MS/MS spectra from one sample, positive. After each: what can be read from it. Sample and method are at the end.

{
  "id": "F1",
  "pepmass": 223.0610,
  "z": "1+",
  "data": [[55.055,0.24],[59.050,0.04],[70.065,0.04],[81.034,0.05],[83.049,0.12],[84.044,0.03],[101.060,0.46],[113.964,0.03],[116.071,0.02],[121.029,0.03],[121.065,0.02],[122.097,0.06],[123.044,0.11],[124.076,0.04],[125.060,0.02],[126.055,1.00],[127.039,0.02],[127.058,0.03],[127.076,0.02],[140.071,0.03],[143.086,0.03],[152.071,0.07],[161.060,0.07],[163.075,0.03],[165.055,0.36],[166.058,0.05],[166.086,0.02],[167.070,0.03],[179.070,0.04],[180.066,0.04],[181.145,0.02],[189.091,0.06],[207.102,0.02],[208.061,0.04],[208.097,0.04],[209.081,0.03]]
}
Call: Small ions: 123.044 C7H7O2+, 101.060 C5H9O2+, 83.049 C5H7O+, 55.055 C4H7+. Retention time: 0.8 min.

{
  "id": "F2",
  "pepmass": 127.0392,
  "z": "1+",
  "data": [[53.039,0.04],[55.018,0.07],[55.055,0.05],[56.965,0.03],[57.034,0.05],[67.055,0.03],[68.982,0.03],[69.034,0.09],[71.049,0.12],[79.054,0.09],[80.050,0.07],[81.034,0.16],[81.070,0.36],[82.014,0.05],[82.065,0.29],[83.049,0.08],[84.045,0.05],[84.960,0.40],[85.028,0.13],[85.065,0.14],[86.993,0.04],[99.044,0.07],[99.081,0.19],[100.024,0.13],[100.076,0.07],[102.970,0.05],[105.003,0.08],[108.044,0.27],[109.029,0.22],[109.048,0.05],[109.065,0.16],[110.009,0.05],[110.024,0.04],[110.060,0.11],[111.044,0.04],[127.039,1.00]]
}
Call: Tentative composition C6H7O3+. Retention time: 0.8 min.

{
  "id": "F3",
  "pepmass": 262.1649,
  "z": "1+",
  "data": [[55.055,0.11,"C4H7+"],[59.050,0.13,"C3H7O+"],[70.065,0.20],[81.034,0.27,"C5H5O+"],[83.049,0.10,"C5H7O+"],[84.045,0.71],[84.081,0.13],[86.097,1.00],[87.044,0.13,"C4H7O2+"],[87.100,0.14],[99.044,0.15,"C5H7O2+"],[101.060,0.14,"C5H9O2+"],[102.055,0.20],[109.065,0.15,"C7H9O+"],[127.075,0.23,"C7H11O2+"],[129.066,0.10],[130.050,0.16],[132.102,0.82],[133.106,0.16],[141.066,0.14],[152.071,0.12],[163.087,0.26],[165.092,0.14,"C10H13O2+ (C2H11NO3 lost)"],[169.086,0.21,"C9H13O3+ (C3H11NO2 lost)"],[181.086,0.19,"C10H13O3+ (C2H11NO2 lost)"],[183.102,0.16,"C10H15O3+ (C2H9NO2 lost)"],[197.129,0.77],[198.113,0.14,"C10H16NO3+ (C2H8O2 lost)"],[198.133,0.20],[199.097,0.17,"C10H15O4+ (C2H9NO lost)"],[211.097,0.11],[216.033,0.13],[227.092,0.11],[229.107,0.17],[243.134,0.49],[244.138,0.17]]
}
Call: Ion formula C12H24NO5+; adduct and structure open. This scan alone may not settle the call. Confidence 0.95. Retention time: 0.8 min.

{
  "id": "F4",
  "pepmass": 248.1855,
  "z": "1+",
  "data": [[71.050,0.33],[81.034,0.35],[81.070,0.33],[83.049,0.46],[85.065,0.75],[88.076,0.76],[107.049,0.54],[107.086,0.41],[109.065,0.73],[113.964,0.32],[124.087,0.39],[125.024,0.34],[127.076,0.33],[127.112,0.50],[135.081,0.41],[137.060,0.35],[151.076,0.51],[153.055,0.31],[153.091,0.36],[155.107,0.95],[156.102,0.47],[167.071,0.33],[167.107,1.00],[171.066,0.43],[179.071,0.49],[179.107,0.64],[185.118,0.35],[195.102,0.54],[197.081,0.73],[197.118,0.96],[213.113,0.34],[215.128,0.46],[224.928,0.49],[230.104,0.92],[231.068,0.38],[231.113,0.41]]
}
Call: Tentative composition C12H26NO4+. Retention time: 0.9 min.

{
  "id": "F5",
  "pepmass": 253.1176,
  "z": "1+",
  "data": [[69.070,0.11,"C5H9+"],[70.065,0.23,"C4H8N+"],[81.034,0.12,"C5H5O+"],[82.065,0.14,"C5H8N+"],[84.081,0.42,"C5H10N+"],[87.044,1.00,"C4H7O2+"],[89.060,0.09,"C4H9O2+"],[115.076,0.24,"C6H11O2+"],[123.044,0.10,"C7H7O2+"],[124.112,0.11,"C8H14N+"],[125.071,0.11,"C6H9N2O+"],[128.071,0.09,"C6H10NO2+"],[131.071,0.10,"C6H11O3+"],[137.060,0.13,"C8H9O2+"],[140.035,0.70,"C6H6NO3+"],[148.112,0.79,"C10H14N+"],[162.055,0.19,"C9H8NO2+ (C3H9NO2 lost)"],[175.123,0.21,"C11H15N2+ (CH2O4 lost)"],[190.087,0.17,"C11H12NO2+ (CH5NO2 lost)"],[195.114,0.23,"C10H15N2O2+ (C2H2O2 lost)"],[206.082,0.13,"C11H12NO3+ (CH5NO lost)"],[207.066,0.11,"C11H11O4+ (CH6N2 lost)"],[207.113,0.13,"C11H15N2O2+ (CH2O2 lost)"],[208.061,0.16,"C10H10NO4+ (C2H7N lost)"],[208.098,0.19,"C11H14NO3+ (CH3NO lost)"],[208.170,0.24],[218.081,0.11,"C12H12NO3+ (H2O + NH3 lost)"],[219.113,0.11],[235.060,0.10],[235.145,0.11],[236.092,0.23,"C12H14NO4+ (NH3 lost)"],[236.128,0.19],[237.076,0.10],[237.087,0.11,"C11H13N2O4+ (CH4 lost)"],[237.123,0.18],[253.117,0.56,"C12H17N2O4+ precursor"]]
}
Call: Tentative composition C12H17N2O4+. This scan alone may not settle the call. Confidence 0.77. Retention time: 0.8 min.

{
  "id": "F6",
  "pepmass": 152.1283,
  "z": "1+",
  "data": [[59.050,0.12,"C3H7O+ (C3H11NO2 lost)"],[73.065,1.00,"C4H9O+ (C2H9NO2 lost)"],[74.068,0.05],[79.054,0.03],[89.060,0.36,"C4H9O2+ (C2H9NO lost)"],[93.070,0.03],[95.049,0.05],[107.049,0.03],[107.086,0.02],[109.065,0.03],[110.060,0.03],[111.081,0.04],[111.968,0.02],[117.091,0.07,"C6H13O2+ (H2O + NH3 lost)"],[124.076,0.02],[125.060,0.03],[128.020,0.03],[129.020,0.02],[130.017,0.04],[134.060,0.02],[135.102,0.32,"C6H15O3+ (NH3 lost)"],[136.076,0.02]]
}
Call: [M+NH4]+ of C6H14O3; best candidate, uncertain: 2-(2-Ethoxyethoxy)ethanol, CCOCCOCCO. Confidence 0.70. Retention time: 0.8 min.
Ranked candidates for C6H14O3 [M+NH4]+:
2-(2-Ethoxyethoxy)ethanol, CCOCCOCCO, p=0.70
none of these, p=0.30

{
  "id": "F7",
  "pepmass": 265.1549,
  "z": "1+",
  "data": [[55.055,0.05,"C4H7+"],[59.050,0.03,"C3H7O+"],[70.065,0.04,"C4H8N+"],[72.081,0.03,"C4H10N+"],[80.050,0.04,"C5H6N+"],[81.034,0.04,"C5H5O+"],[81.070,0.02,"C6H9+"],[83.049,0.02,"C5H7O+"],[84.081,0.03,"C5H10N+"],[86.096,0.03,"C5H12N+"],[87.044,0.02,"C4H7O2+"],[90.055,0.02,"C3H8NO2+"],[95.085,0.02,"C7H11+"],[96.044,0.04,"C5H6NO+"],[99.044,0.02,"C5H7O2+"],[101.060,0.07,"C5H9O2+"],[122.071,0.15],[137.046,0.03],[144.048,0.05],[149.082,0.03],[165.102,0.21,"C9H13N2O+"],[166.086,0.02,"C9H12NO2+ (C5H9NO lost)"],[169.086,0.08,"C9H13O3+ (C5H8N2 lost)"],[183.102,0.07,"C10H15O3+ (C4H6N2 lost)"],[188.128,0.02,"C9H18NO3+ (C5H3N lost)"],[201.113,0.02],[202.050,0.02],[220.060,0.02],[220.134,0.02,"C13H18NO2+ (CH3NO lost)"],[229.107,0.04],[246.133,0.02],[247.107,0.05],[248.055,0.02],[248.092,0.05],[248.103,0.03],[265.155,1.00,"C14H21N2O3+ precursor"]]
}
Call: Tentative composition C14H21N2O3+. This scan alone may not settle the call. Confidence 0.80. Retention time: 0.8 min.

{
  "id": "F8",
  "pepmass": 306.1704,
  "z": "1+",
  "data": [[55.055,0.03,"C4H7+"],[58.066,0.03,"C3H8N+"],[60.081,0.05,"C3H10N+"],[70.065,0.06,"C4H8N+"],[72.081,0.41,"C4H10N+"],[74.097,0.03,"C4H12N+"],[81.034,0.10,"C5H5O+"],[83.049,0.03,"C5H7O+"],[84.081,0.06,"C5H10N+"],[86.096,0.08,"C5H12N+"],[87.044,0.05,"C4H7O2+"],[97.028,0.04,"C5H5O2+"],[98.097,0.30,"C6H12N+"],[99.044,0.05,"C5H7O2+"],[100.076,0.09,"C5H10NO+"],[101.060,0.04,"C5H9O2+"],[109.029,0.03,"C6H5O2+"],[113.060,0.06,"C6H9O2+"],[123.044,0.19,"C7H7O2+"],[127.039,0.05,"C6H7O3+"],[137.060,0.04,"C8H9O2+"],[150.055,0.06,"C8H8NO2+"],[159.113,0.05],[160.116,0.05],[163.039,0.08,"C9H7O3+"],[165.091,0.03,"C10H13O2+"],[188.112,0.03],[201.091,0.03,"C13H13O2+"],[207.113,0.11],[208.883,0.03],[219.969,0.03],[236.000,0.03],[272.149,0.03],[273.097,0.05],[288.160,0.12,"C17H22NO3+ (H2O lost)"],[306.170,1.00,"C17H24NO4+ precursor"]]
}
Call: Tentative composition C17H24NO4+. This scan alone may not settle the call. Confidence 0.85. Retention time: 0.9 min.

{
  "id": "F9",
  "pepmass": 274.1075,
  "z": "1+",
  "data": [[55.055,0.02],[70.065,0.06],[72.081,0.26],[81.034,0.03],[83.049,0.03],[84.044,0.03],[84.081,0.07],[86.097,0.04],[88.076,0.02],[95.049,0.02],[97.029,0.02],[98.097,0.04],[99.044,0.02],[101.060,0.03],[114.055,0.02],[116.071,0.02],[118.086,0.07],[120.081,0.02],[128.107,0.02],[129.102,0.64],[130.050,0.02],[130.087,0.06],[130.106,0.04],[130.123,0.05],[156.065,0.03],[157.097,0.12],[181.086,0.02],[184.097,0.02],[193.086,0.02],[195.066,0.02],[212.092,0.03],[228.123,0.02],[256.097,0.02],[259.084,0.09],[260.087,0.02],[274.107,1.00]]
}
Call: Small ions: 157.097 C7H13N2O2+, 129.102 C6H13N2O+, 118.086 C5H12NO2+, 86.097 C5H12N+, 84.081 C5H10N+, 72.081 C4H10N+, 70.065 C4H8N+. Retention time: 0.8 min.

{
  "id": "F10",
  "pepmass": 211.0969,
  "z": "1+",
  "data": [[70.065,0.07],[71.049,0.05,"C4H7O+"],[87.044,0.13,"C4H7O2+"],[89.060,0.09,"C4H9O2+"],[93.070,0.08,"C7H9+"],[95.049,0.08,"C6H7O+"],[99.044,0.04,"C5H7O2+"],[105.034,0.41,"C7H5O+"],[109.065,0.05,"C7H9O+"],[109.076,0.06],[110.060,0.04],[113.964,0.07],[121.065,0.18,"C8H9O+ (C3H6O3 lost)"],[123.044,0.05,"C7H7O2+ (C4H8O2 lost)"],[124.076,0.06],[126.055,0.13],[135.081,0.07,"C9H11O+ (C2H4O3 lost)"],[137.060,0.07,"C8H9O2+ (C3H6O2 lost)"],[149.060,0.99,"C9H9O2+ (C2H6O2 lost)"],[150.063,0.12],[152.071,0.04],[166.050,0.04],[166.086,0.12],[167.070,1.00,"C9H11O3+ (C2H4O lost)"],[168.074,0.09],[170.914,0.11],[181.086,0.28,"C10H13O3+ (CH2O lost)"],[185.104,0.07],[187.917,0.11],[188.925,0.12],[189.044,0.05],[192.102,0.06],[193.930,0.40],[194.082,0.14],[195.123,0.08],[211.097,0.08,"C11H15O4+ precursor"]]
}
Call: Ion C11H15O4+, likely [M+H]+ of C11H14O4; structure open. Confidence 0.77. Retention time: 0.8 min.

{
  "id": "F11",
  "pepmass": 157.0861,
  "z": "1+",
  "data": [[55.018,0.06,"C3H3O+"],[55.935,0.08],[69.034,0.03],[69.070,0.03],[71.049,0.03],[78.997,0.06],[83.049,0.02],[87.044,0.05,"C4H7O2+ (C4H6O lost)"],[88.968,0.02],[93.070,0.05,"C7H9+ (CH2O2 + H2O lost)"],[95.049,0.03],[95.086,0.03],[97.008,0.10],[97.029,0.03],[97.065,1.00,"C6H9O+ (C2H4O2 lost)"],[98.068,0.07],[99.044,0.04,"C5H7O2+ (C3H6O lost)"],[106.992,0.26],[107.951,0.03],[111.044,0.06,"C6H7O2+ (C2H6O lost)"],[111.081,0.28,"C7H11O+ (CH2O2 lost)"],[111.968,0.06],[112.076,0.48],[113.060,0.03],[125.003,0.24],[128.951,0.14],[135.946,0.07],[139.076,0.35,"C8H11O2+ (H2O lost)"],[140.071,0.02],[140.079,0.03],[140.107,0.04],[141.055,0.02],[146.961,0.03],[153.956,0.03],[157.086,0.14,"C8H13O3+ precursor"]]
}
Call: Ion C8H13O3+, likely [M+H]+ of C8H12O3; structure open. Confidence 0.85. Retention time: 0.9 min.

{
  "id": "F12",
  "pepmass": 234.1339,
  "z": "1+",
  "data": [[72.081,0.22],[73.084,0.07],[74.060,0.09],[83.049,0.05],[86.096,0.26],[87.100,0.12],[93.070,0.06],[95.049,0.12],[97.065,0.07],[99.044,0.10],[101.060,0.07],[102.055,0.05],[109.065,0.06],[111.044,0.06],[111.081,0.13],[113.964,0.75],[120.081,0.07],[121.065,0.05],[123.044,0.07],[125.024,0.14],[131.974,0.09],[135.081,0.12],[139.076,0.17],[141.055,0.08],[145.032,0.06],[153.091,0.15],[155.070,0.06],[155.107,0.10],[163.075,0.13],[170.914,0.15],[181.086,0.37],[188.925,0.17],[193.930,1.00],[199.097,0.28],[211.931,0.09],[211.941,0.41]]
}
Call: Ion formula C10H20NO5+; adduct and structure open. Retention time: 0.9 min.

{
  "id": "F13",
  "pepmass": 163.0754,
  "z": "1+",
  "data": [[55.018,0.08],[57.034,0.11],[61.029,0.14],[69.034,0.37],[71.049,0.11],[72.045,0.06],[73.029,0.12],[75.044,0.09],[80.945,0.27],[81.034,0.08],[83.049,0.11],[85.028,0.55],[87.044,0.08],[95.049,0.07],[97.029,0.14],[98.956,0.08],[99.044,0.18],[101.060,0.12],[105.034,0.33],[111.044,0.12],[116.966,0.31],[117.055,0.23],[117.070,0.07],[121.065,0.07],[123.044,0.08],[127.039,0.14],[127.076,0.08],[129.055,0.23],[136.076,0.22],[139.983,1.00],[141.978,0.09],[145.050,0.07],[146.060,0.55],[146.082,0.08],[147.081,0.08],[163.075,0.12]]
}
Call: Tentative composition C10H11O2+. Retention time: 0.9 min.

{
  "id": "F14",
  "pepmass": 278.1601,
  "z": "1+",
  "data": [[70.065,0.89,"C4H8N+"],[80.050,0.36,"C5H6N+"],[81.034,1.00,"C5H5O+"],[81.070,0.45,"C6H9+"],[83.049,0.40,"C5H7O+"],[84.081,0.54,"C5H10N+"],[86.097,0.37,"C5H12N+"],[87.044,0.31,"C4H7O2+"],[97.065,0.38,"C6H9O+"],[98.984,0.35],[99.044,0.47,"C5H7O2+"],[101.060,0.48,"C5H9O2+"],[109.029,0.29,"C6H5O2+"],[111.044,0.37,"C6H7O2+"],[114.055,0.64,"C5H8NO2+"],[116.071,0.85,"C5H10NO2+"],[118.087,0.28,"C5H12NO2+"],[123.044,0.39,"C7H7O2+"],[123.081,0.29,"C8H11O+"],[127.040,0.42,"C6H7O3+"],[128.071,0.30,"C6H10NO2+"],[136.076,0.72,"C8H10NO+"],[165.091,0.38,"C10H13O2+"],[179.107,0.38,"C11H15O2+ (CH9NO4 lost)"],[186.077,0.28],[195.103,0.39,"C11H15O3+ (CH9NO3 lost)"],[197.118,0.30,"C11H17O3+ (CH7NO3 lost)"],[207.102,0.37,"C12H15O3+ (H9NO3 lost)"],[214.144,0.68,"C11H20NO3+ (CH2O2 + H2O lost)"],[216.103,0.29],[225.113,0.53,"C12H17O4+ (2 H2O + NH3 lost)"],[234.113,0.48],[242.139,0.33,"C12H20NO4+ (2 H2O lost)"],[243.123,0.45,"C12H19O5+ (H2O + NH3 lost)"],[260.150,0.45,"C12H22NO5+ (H2O lost)"],[261.124,0.54]]
}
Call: Tentative composition C12H24NO6+. Confidence 0.80. Retention time: 0.8 min.

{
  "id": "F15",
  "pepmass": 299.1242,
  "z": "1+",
  "data": [[57.070,0.18,"C4H9+"],[69.070,0.15,"C5H9+"],[70.065,0.61,"C4H8N+"],[71.086,0.16,"C5H11+"],[72.081,0.15,"C4H10N+"],[81.034,0.18,"C5H5O+"],[81.070,0.23,"C6H9+"],[83.086,0.15,"C6H11+"],[84.081,0.29,"C5H10N+"],[86.097,0.49,"C5H12N+"],[87.044,0.75,"C4H7O2+"],[89.060,1.00,"C4H9O2+"],[97.101,0.16,"C7H13+"],[109.101,0.17,"C8H13+"],[116.071,1.00,"C5H10NO2+"],[123.044,0.16,"C7H7O2+"],[126.092,0.25,"C7H12NO+"],[133.086,0.45,"C6H13O3+"],[144.102,0.16,"C7H14NO2+"],[157.134,0.16],[178.087,0.35,"C10H12NO2+"],[185.129,0.16,"C9H17N2O2+"],[187.108,0.36,"C8H15N2O3+"],[194.082,0.47,"C10H12NO3+"],[211.108,0.43,"C10H15N2O3+ (C3H4O3 lost)"],[221.092,0.43,"C11H13N2O3+ (C2H6O3 lost)"],[222.076,0.92,"C11H12NO4+ (C2H7NO2 lost)"],[236.092,0.38,"C12H14NO4+ (CH5NO2 lost)"],[239.103,0.31,"C11H15N2O4+ (C2H4O2 lost)"],[246.076,0.35,"C13H12NO4+ (2 H2O + NH3 lost)"],[264.087,0.67,"C13H14NO5+ (H2O + NH3 lost)"],[273.054,0.28],[280.165,0.22],[282.170,0.16],[283.129,0.40],[283.176,0.41]]
}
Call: Ion C13H19N2O6+, likely [M+NH4]+ of C13H15NO6; structure open. Confidence 0.84. Retention time: 0.9 min.

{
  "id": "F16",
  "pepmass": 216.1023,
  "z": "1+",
  "data": [[70.065,0.05,"C4H8N+"],[71.049,0.04,"C4H7O+"],[72.081,0.10],[84.044,0.09,"C4H6NO+"],[93.070,0.06,"C7H9+"],[95.049,0.05,"C6H7O+"],[96.044,0.25,"C5H6NO+"],[99.044,0.05,"C5H7O2+"],[102.055,0.05,"C4H8NO2+"],[111.081,0.07,"C7H11O+"],[114.055,0.06,"C5H8NO2+"],[121.065,1.00,"C8H9O+ (C5H5NO lost)"],[122.068,0.09],[125.024,0.06],[125.060,0.04],[130.050,0.16],[135.081,0.05,"C9H11O+ (C4H3NO lost)"],[138.092,0.12],[139.076,0.07,"C8H11O2+ (C5H3N lost)"],[142.050,0.05],[148.061,0.09],[152.107,0.07],[153.091,0.04],[155.070,0.05],[163.075,0.04],[170.081,0.05],[171.033,0.05],[171.066,0.05],[172.043,0.04],[172.097,0.04],[181.086,0.07],[189.044,0.07],[198.113,0.29],[199.097,0.06],[199.116,0.03],[216.102,0.25,"C13H14NO2+ precursor"]]
}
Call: Tentative composition C13H14NO2+. Confidence 0.62. Retention time: 0.8 min.

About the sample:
Species: Homo sapiens
MS platform: Q Exactive
Study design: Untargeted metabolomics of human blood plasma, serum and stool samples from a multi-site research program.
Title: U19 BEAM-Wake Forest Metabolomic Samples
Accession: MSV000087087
